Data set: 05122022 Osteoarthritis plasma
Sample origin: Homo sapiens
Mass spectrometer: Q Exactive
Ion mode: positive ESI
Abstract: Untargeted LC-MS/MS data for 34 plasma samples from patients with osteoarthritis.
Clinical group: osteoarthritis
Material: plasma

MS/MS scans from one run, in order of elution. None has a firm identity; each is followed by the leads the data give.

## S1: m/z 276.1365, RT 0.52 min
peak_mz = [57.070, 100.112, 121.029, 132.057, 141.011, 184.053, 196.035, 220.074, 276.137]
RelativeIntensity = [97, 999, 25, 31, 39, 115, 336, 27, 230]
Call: Small ions: 100.112 C6H14N+, 57.070 C4H9+. Formula: undetermined. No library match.

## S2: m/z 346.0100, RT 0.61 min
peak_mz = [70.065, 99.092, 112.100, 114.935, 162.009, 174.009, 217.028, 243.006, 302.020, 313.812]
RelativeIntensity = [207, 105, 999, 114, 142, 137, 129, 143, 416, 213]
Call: Mass differences fit CO2 to 302.020. Small ions: 99.092 C5H11N2+, 70.065 C4H8N+. Commonly read as 70.065 (proline immonium), though other structures fit. Formula: undetermined. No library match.

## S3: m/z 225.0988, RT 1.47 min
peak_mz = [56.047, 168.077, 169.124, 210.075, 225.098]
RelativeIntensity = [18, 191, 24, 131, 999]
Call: Ion C9H13N4O3+, likely [M+H]+ of C9H12N4O3; structure open. Estimated probability 0.82.
Structure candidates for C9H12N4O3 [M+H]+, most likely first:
Theacrine, Cn1c(=O)c2c(n(C)c1=O)n(C)c(=O)n2C (35%)
2,6-dimethoxy-7,9-dimethylpurin-8-one, COc1nc(OC)c2c(n1)n(C)c(=O)n2C (9%)
Methylliberine, COc1nc2c(c(=O)n1C)n(C)c(=O)n2C (4%)
something else (52%)
Peak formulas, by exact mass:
168.077 C7H10N3O2+ loss of C2H3NO
210.075 C8H10N4O3+•
225.098 C9H13N4O3+ (precursor)

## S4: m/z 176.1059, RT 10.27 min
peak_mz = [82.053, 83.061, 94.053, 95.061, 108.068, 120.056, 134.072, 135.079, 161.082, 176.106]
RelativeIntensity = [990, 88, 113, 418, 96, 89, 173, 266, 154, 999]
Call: Small ions: 161.082 C8H9N4+, 134.072 C7H8N3+, 120.056 C6H6N3+. Formula: undetermined. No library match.

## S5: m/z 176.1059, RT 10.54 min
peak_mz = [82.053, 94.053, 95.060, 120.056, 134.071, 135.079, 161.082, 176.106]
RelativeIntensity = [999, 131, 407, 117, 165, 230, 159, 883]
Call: Small ions: 161.082 C8H9N4+, 134.071 C7H8N3+, 120.056 C6H6N3+. Formula: undetermined. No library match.
